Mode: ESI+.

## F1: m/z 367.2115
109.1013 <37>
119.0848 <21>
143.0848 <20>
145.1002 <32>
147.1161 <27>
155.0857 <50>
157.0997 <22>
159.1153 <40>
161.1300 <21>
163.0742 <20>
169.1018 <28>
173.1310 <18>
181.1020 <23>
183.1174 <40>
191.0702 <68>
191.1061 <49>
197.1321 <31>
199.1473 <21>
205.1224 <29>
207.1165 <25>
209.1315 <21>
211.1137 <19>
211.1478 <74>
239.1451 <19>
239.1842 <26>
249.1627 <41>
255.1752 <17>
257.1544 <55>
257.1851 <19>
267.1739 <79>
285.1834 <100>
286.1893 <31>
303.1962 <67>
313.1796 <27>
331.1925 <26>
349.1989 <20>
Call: C20H31O6+; most likely C20H30O6 as [M+H]+. No structure assigned. (p = 0.82). RT = 225 s.
Peak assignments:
313.1796 C20H25O3+ (3 H2O lost)
303.1962 C19H27O3+ (CH2O2 + H2O lost)
285.1834 C19H25O2+ (CH6O4 lost)
267.1739 C19H23O+
257.1544 C17H21O2+
249.1627 C19H21+
205.1224 C13H17O2+
199.1473 C15H19+
197.1321 C15H17+
191.1061 C12H15O2+
191.0702 C11H11O3+
183.1174 C14H15+
169.1018 C13H13+
163.0742 C10H11O2+
155.0857 C12H11+
147.1161 C11H15+
145.1002 C11H13+
143.0848 C11H11+
119.0848 C9H11+
109.1013 C8H13+

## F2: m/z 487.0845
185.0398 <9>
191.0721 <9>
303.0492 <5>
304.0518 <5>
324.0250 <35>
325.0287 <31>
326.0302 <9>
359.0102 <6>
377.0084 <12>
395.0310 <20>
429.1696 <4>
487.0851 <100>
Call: The ion is C21H20NaO12+. Another ion of the same compound would help confirm this. RT = 229 s

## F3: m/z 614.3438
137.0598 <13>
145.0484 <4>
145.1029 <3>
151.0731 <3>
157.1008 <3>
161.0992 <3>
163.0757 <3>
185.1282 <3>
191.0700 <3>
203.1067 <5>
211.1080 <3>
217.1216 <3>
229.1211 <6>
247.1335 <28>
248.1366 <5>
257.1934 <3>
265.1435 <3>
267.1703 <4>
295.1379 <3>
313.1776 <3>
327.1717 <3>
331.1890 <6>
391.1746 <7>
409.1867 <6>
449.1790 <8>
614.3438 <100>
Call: Small ions: 157.1008 C12H13+, 137.0598 C8H9O2+. Tentative formulas, best first: C33H48N3O8+ 0.28. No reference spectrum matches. RT = 234 s

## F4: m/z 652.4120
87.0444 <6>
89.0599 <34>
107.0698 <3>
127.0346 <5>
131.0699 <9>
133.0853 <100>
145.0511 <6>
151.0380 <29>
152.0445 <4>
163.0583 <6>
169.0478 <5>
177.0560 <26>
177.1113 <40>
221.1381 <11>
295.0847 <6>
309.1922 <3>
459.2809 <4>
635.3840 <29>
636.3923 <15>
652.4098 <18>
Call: Likely HO-PEG14-OH, OCCOCCOCCOCCOCCOCCOCCOCCOCCOCCOCCOCCOCCOCCO (C28H58O15, [M+NH4]+). Class: Organooxygen compounds. (p = 0.82). RT = 238 s.
Peak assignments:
652.4098 C28H62NO15+ (precursor)
635.3840 C28H59O15+ (NH3 lost)
459.2809 C20H43O11+ (*OCCOCCOCCOCCOCCOCCOCCOCCOCCOCCO)
221.1381 C10H21O5+ (*CCOCCOCCOCCOCCO)
177.1113 C8H17O4+ (*CCOCCOCCOCCO)
151.0380 C8H7O3+
133.0853 C6H13O3+ (*CCOCCOCCO)
131.0699 C6H11O3+
89.0599 C4H9O2+ (*CCOCCO)
87.0444 C4H7O2+
Candidates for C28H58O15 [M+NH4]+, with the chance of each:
HO-PEG14-OH, OCCOCCOCCOCCOCCOCCOCCOCCOCCOCCOCCOCCOCCOCCO, p=82%
something else, p=18%

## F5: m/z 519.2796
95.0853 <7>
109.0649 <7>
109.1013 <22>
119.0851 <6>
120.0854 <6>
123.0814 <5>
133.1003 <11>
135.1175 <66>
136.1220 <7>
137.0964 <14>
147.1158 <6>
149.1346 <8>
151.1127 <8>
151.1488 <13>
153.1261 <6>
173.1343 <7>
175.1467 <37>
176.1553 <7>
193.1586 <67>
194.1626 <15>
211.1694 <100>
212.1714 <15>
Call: Small ions: 137.0964 C9H13O+, 119.0851 C9H11+, 109.1013 C8H13+, 109.0649 C7H9O+, 95.0853 C7H11+. No confident formula. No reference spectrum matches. RT = 241 s

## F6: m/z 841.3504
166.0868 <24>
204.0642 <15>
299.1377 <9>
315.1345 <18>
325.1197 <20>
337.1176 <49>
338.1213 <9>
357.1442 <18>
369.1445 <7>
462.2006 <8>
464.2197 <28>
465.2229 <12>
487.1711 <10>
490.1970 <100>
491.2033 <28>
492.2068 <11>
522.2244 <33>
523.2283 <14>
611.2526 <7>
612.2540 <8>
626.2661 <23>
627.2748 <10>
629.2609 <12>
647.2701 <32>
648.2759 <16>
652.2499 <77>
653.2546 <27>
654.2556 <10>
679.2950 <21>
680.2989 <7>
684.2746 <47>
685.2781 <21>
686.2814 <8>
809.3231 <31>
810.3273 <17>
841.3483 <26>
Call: [M+H]+ of C41H52N4O15; a weak lead is COC(=O)C1C(=O)c2c([nH]c(Cc3[nH]c(C=O)c(C)c3CCOC3OC(CO)C(O)C(O)C3O)c2C)C1c1[nH]c(CC2NC(=O)C(C(O)CO)=C2C)c(C)c1CCC(=O)O or something close to it. Class: Tetrapyrroles and derivatives. (p = 0.69). RT = 243 s.
Peak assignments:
841.3483 C41H53N4O15+ (precursor)
809.3231 C40H49N4O14+ (CH4O lost)
684.2746 C34H42N3O12+
652.2499 C33H38N3O11+
627.2748 C29H43N2O13+
612.2540 C31H38N3O10+
490.1970 C27H28N3O6+
487.1711 C24H27N2O9+
462.2006 C26H28N3O5+
369.1445 C20H21N2O5+
357.1442 C19H21N2O5+
337.1176 C19H17N2O4+
325.1197 C21H15N3O+•
315.1345 C17H19N2O4+
299.1377 C17H19N2O3+
204.0642 C9H8N4O2+•
166.0868 C9H12NO2+
Candidates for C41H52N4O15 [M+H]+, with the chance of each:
COC(=O)C1C(=O)c2c([nH]c(Cc3[nH]c(C=O)c(C)c3CCOC3OC(CO)C(O)C(O)C3O)c2C)C1c1[nH]c(CC2NC(=O)C(C(O)CO)=C2C)c(C)c1CCC(=O)O, p=69%
something else, p=31%

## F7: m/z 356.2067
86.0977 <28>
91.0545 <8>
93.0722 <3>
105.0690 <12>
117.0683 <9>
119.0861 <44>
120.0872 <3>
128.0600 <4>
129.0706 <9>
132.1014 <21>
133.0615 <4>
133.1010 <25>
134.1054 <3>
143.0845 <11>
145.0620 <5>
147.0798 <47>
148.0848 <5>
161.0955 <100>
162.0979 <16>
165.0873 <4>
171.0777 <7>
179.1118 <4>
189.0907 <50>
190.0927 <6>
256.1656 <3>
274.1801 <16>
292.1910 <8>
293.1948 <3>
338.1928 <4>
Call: C18H30NO6+; most likely C18H29NO6 as [M+H]+. No structure assigned. Class: Carboxylic acids and derivatives. (p = 0.82). RT = 248 s.
Peak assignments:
292.1910 C17H26NO3+ (CH2O2 + H2O lost)
274.1801 C17H24NO2+ (CH6O4 lost)
189.0907 C12H13O2+
161.0955 C11H13O+
147.0798 C10H11O+
143.0845 C11H11+
133.1010 C10H13+
132.1014 C6H14NO2+
129.0706 C10H9+
119.0861 C9H11+
105.0690 C8H9+
91.0545 C7H7+

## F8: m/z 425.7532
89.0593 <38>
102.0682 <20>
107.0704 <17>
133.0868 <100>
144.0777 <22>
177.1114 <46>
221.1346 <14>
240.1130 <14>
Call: Small ions: 107.0704 C4H11O3+, 89.0593 C4H9O2+. Commonly read as 89.0593 (polyethylene glycol unit), though other structures fit. No confident formula. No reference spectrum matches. RT = 253 s

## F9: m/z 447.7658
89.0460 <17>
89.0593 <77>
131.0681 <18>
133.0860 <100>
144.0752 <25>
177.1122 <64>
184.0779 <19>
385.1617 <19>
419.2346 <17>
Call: Small ions: 133.0860 C6H13O3+, 89.0593 C4H9O2+. Commonly read as 133.0860 (polyethylene glycol unit), 89.0593 (polyethylene glycol unit), though other structures fit. No confident formula. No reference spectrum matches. RT = 257 s

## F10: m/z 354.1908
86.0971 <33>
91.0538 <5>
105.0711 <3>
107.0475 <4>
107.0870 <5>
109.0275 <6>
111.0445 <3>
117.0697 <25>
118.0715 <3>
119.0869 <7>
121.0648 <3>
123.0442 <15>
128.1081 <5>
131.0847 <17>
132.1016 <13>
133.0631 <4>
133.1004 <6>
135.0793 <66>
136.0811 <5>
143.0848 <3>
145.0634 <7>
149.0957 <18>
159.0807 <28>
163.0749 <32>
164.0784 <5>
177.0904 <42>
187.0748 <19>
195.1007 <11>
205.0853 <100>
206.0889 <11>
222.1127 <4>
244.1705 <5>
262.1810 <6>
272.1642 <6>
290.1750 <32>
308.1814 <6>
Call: C18H28NO6+; most likely C18H27NO6 as [M+H]+. No structure assigned. Class: Carboxylic acids and derivatives. (p = 0.88). RT = 258 s.
Peak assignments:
290.1750 C17H24NO3+ (CH2O2 + H2O lost)
272.1642 C17H22NO2+ (CH6O4 lost)
262.1810 C16H24NO2+ (C2H4O4 lost)
222.1127 C12H16NO3+
205.0853 C12H13O3+
195.1007 C11H15O3+
187.0748 C12H11O2+
177.0904 C11H13O2+
163.0749 C10H11O2+
159.0807 C11H11O+
149.0957 C10H13O+
135.0793 C9H11O+
133.1004 C10H13+
132.1016 C6H14NO2+
131.0847 C10H11+
123.0442 C7H7O2+
117.0697 C9H9+
109.0275 C6H5O2+
91.0538 C7H7+
86.0971 C5H12N+

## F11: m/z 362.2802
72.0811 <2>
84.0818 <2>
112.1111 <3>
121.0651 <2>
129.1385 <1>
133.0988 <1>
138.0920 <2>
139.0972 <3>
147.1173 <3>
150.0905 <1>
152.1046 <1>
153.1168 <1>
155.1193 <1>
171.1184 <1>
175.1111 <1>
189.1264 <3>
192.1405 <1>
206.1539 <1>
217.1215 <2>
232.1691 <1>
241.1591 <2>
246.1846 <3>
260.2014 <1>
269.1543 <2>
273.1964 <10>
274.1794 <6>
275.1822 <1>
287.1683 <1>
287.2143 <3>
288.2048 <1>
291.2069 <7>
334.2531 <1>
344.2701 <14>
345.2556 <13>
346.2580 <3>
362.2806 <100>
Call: Best ion formula, uncertain: C21H36N3O2+. (p = 0.90). RT = 263 s.
Peak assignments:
362.2806 C21H36N3O2+ (precursor)
344.2701 C21H34N3O+ (H2O lost)
291.2069 C17H27N2O2+ (C4H9N lost)
274.1794 C17H24NO2+ (C4H12N2 lost)
273.1964 C17H25N2O+ (C4H11NO lost)
260.2014 C17H26NO+
246.1846 C16H24NO+
232.1691 C15H22NO+
217.1215 C14H17O2+
206.1539 C13H20NO+
189.1264 C13H17O+
175.1111 C12H15O+
150.0905 C9H12NO+
147.1173 C11H15+
138.0920 C8H12NO+
129.1385 C7H17N2+
121.0651 C8H9O+
112.1111 C7H14N+
72.0811 C4H10N+

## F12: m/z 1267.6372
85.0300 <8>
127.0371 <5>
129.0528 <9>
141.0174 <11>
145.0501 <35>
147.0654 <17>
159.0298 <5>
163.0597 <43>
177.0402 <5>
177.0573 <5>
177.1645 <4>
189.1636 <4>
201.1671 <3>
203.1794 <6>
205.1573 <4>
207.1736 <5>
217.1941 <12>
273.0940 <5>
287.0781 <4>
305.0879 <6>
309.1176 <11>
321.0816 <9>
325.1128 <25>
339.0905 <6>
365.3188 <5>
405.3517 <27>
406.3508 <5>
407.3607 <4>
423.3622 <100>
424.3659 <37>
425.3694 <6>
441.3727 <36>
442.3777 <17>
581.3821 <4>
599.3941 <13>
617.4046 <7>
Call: [M+H]+ of C60H98O28; a weak lead is CC1OC(OC2C(OC3C(OC4CCC5(C)C(CCC6(C)C5CC=C5C7CC(C)(C)CC(OC8OC(CO)C(O)C(O)C8OC8OC(CO)C(O)C(O)C8O)C7(C)CCC56C)C4(C)CO)OC(C(=O)O)C(O)C3O)OC(CO)C(O)C2O)C(O)C(O)C1O or something close to it. Class: Prenol lipids. (p = 0.51). RT = 265 s.
Peak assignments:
441.3727 C30H49O2+
423.3622 C30H47O+
405.3517 C30H45+
365.3188 C27H41+
339.0905 C12H19O11+
325.1128 C12H21O10+
321.0816 C12H17O10+
309.1176 C12H21O9+
217.1941 C16H25+
207.1736 C14H23O+
203.1794 C15H23+
163.0597 C6H11O5+
147.0654 C6H11O4+
145.0501 C6H9O4+
141.0174 C6H5O4+

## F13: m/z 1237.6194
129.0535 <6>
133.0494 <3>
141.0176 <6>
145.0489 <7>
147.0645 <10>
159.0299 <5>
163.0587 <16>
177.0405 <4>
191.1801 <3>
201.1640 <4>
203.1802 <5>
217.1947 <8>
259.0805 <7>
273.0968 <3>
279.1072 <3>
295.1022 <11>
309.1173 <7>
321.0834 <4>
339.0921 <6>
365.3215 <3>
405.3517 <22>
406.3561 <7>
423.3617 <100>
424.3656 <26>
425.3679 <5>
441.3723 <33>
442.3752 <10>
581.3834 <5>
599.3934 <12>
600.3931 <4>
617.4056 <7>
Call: [M+H]+ of C59H96O27; a weak lead is CC1OC(OC2C(OC3C(OC4CCC5(C)C(CCC6(C)C5CC=C5C7CC(C)(C)CC(OC8OCC(O)C(O)C8OC8OC(CO)C(O)C(O)C8O)C7(C)CCC56C)C4(C)CO)OC(C(=O)O)C(O)C3O)OC(CO)C(O)C2O)C(O)C(O)C1O or something close to it. (p = 0.52). RT = 281 s.
Peak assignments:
441.3723 C30H49O2+
423.3617 C30H47O+
405.3517 C30H45+
339.0921 C12H19O11+
309.1173 C12H21O9+
295.1022 C11H19O9+
259.0805 C11H15O7+
217.1947 C16H25+
203.1802 C15H23+
147.0645 C6H11O4+
145.0489 C6H9O4+
141.0176 C6H5O4+
129.0535 C6H9O3+
Candidates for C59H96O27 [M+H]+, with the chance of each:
CC1OC(OC2C(OC3C(C(=O)O)OC(OC4CCC5(C)C(CCC6(C)C5CCC57OCC8(CCC(C)(C)CC85)C(O)CC67C)C4(C)C)C(OC4OC(CO)C(OC5OC(CO)C(O)C5O)C(O)C4O)C3O)OC(CO)C(O)C2O)C(O)C(O)C1O, p=7%
CC1OC(OC2C(OC3C(O)C(C(=O)O)OC(OC4CCC5(C)C(CCC6(C)C5CCC57OCC8(CCC(C)(C)CC85)C(O)CC67C)C4(C)C)C3OC3OC(CO)C(OC4OCC(O)C(O)C4O)C(O)C3O)OC(CO)C(O)C2O)C(O)C(O)C1O, p=6%
CC1OC(OC2C(OC3C(OC4CCC5(C)C(CCC6(C)C5CC=C5C7CC(C)(C)CC(OC8OCC(O)C(O)C8OC8OC(CO)C(O)C(O)C8O)C7(C)CCC56C)C4(C)CO)OC(C(=O)O)C(O)C3O)OC(CO)C(O)C2O)C(O)C(O)C1O, p=4%
something else, p=83%

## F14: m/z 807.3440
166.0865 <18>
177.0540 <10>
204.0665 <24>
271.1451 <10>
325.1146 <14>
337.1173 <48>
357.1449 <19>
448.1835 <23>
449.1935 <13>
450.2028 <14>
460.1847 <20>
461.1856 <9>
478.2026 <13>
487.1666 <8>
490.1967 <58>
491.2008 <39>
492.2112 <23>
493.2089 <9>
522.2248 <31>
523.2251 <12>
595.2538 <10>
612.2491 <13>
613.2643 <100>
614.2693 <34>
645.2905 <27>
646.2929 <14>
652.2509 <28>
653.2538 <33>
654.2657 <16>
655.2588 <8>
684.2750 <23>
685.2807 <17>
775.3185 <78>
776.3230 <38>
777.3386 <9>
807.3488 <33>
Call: [M+H]+ of C41H50N4O13; a weak lead is C=CC1=C(C)C(Cc2[nH]c(C3c4[nH]c(Cc5[nH]c(C=O)c(C)c5CCOC5OC(CO)C(O)C(O)C5O)c(C)c4C(=O)C3C(=O)OC)c(CCC(=O)O)c2C)NC1=O or something close to it. Class: Tetrapyrroles and derivatives. (p = 0.62). RT = 284 s.
Peak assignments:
807.3488 C41H51N4O13+ (precursor)
775.3185 C40H47N4O12+ (CH4O lost)
685.2807 C34H43N3O12+•
684.2750 C34H42N3O12+
654.2657 C33H40N3O11+
646.2929 C39H40N3O6+
645.2905 C35H41N4O8+
612.2491 C38H34N3O5+
523.2251 C20H35N4O12+
492.2112 C27H30N3O6+
491.2008 C24H31N2O9+
490.1967 C27H28N3O6+
487.1666 C19H27N4O11+
460.1847 C26H26N3O5+
450.2028 C25H28N3O5+
448.1835 C22H28N2O8+•
357.1449 C19H21N2O5+
337.1173 C19H17N2O4+
325.1146 C13H17N4O6+
177.0540 C10H9O3+
166.0865 C9H12NO2+
Candidates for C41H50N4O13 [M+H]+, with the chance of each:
C=CC1=C(C)C(Cc2[nH]c(C3c4[nH]c(Cc5[nH]c(C=O)c(C)c5CCOC5OC(CO)C(O)C(O)C5O)c(C)c4C(=O)C3C(=O)OC)c(CCC(=O)O)c2C)NC1=O, p=62%
something else, p=38%

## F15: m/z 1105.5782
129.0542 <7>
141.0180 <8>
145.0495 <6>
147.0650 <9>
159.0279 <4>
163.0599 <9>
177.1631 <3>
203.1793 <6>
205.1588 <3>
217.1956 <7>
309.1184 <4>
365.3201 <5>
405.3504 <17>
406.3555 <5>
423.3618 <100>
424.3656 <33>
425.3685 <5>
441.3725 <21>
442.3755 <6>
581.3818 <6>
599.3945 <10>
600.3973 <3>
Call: [M+H]+ of C54H88O23; a weak lead is CC1OC(OC2C(OC3C(OC4C(OC5CCC6(C)C(CCC7(C)C6CC=C6C8CC(C)(C)CC(O)C8(C)CCC67C)C5(C)CO)OC(C(=O)O)C(O)C4O)OC(CO)C(O)C3O)OC(CO)C(O)C2O)C(O)C(O)C1O or something close to it. Class: Prenol lipids. (p = 0.53). RT = 285 s.
Peak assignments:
441.3725 C30H49O2+
423.3618 C30H47O+
405.3504 C30H45+
365.3201 C27H41+
309.1184 C12H21O9+
217.1956 C16H25+
203.1793 C15H23+
163.0599 C6H11O5+
147.0650 C6H11O4+
145.0495 C6H9O4+
141.0180 C6H5O4+
129.0542 C6H9O3+
Candidates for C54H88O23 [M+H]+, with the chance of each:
Primulic acid, CC1OC(OC2C(OC3CCC4(C)C(CCC5(C)C4CC=C4C6CC(C)(C)CCC6(CO)C(O)CC45C)C3(C)C)OC(C(=O)O)C(OC3OC(COC4OC(CO)C(O)C(O)C4O)C(O)C(O)C3O)C2O)C(O)C(O)C1O, p=9%
CC1OC(OC2C(OC3OC(CO)C(O)C(O)C3OC3OC(CO)C(O)C(O)C3O)OC(C(=O)OC3CCC4(C)C(CCC5(C)C4CC=C4C6CC(C)(C)CCC6(CO)C(O)CC45C)C3(C)C)C(O)C2O)C(O)C(O)C1O, p=7%
CC1OC(OC2C(OC3C(OC4C(OC5CCC6(C)C(CCC7(C)C6CC=C6C8CC(C)(C)CC(O)C8(C)CCC67C)C5(C)CO)OC(C(=O)O)C(O)C4O)OC(CO)C(O)C3O)OC(CO)C(O)C2O)C(O)C(O)C1O, p=5%
Comploside II, CC1OC(OC2C(OC3C(OC4CCC5(C)C(CCC6(C)C5CC=C5C7CC(C)(C)CC(OC8OC(CO)C(O)C(O)C8O)C7(C)CCC56C)C4(C)CO)OC(C(=O)O)C(O)C3O)OC(CO)C(O)C2O)C(O)C(O)C1O, p=5%
something else, p=74%

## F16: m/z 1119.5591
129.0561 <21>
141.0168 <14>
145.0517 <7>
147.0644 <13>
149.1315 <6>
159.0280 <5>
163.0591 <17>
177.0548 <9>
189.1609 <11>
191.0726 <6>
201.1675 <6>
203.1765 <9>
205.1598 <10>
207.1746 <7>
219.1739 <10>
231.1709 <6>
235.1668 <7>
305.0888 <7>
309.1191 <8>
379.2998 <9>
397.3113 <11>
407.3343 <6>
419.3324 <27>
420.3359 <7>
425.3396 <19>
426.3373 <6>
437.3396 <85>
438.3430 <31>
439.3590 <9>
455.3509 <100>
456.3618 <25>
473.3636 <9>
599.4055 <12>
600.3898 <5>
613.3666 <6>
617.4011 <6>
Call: C54H87O24+; most likely C54H86O24 as [M+H]+. No structure assigned. Class: Prenol lipids. (p = 0.90). RT = 294 s.
Peak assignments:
473.3636 C30H49O4+
455.3509 C30H47O3+
437.3396 C30H45O2+
425.3396 C29H45O2+
397.3113 C27H41O2+
379.2998 C27H39O+
219.1739 C15H23O+
207.1746 C14H23O+
177.0548 C10H9O3+
163.0591 C6H11O5+
159.0280 C6H7O5+
149.1315 C11H17+
147.0644 C6H11O4+
Candidates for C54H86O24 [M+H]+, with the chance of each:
CC1OC(OC2C(OC3C(OC4CCC5(C)C(CCC6(C)C5CC=C5C7CC(C)(COC8OC(CO)C(O)C(O)C8O)CC(=O)C7(C)CCC56C)C4(C)CO)OC(C(=O)O)C(O)C3O)OC(CO)C(O)C2O)C(O)C(O)C1O, p=18%
something else, p=82%

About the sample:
Source given for the study: food metagenome
MS platform: maXis
Preparation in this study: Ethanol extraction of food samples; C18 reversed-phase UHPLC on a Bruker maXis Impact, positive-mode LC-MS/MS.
Sample: food group: Cowpeas_dry_cooked_NS_as_to_fat_added_in_cooking; material: black eyed peas; extract: ethanol; method: C18 RP-UHPLC, positive mode, maXis Impact
Study: GFOP - Food - Plate15 grain
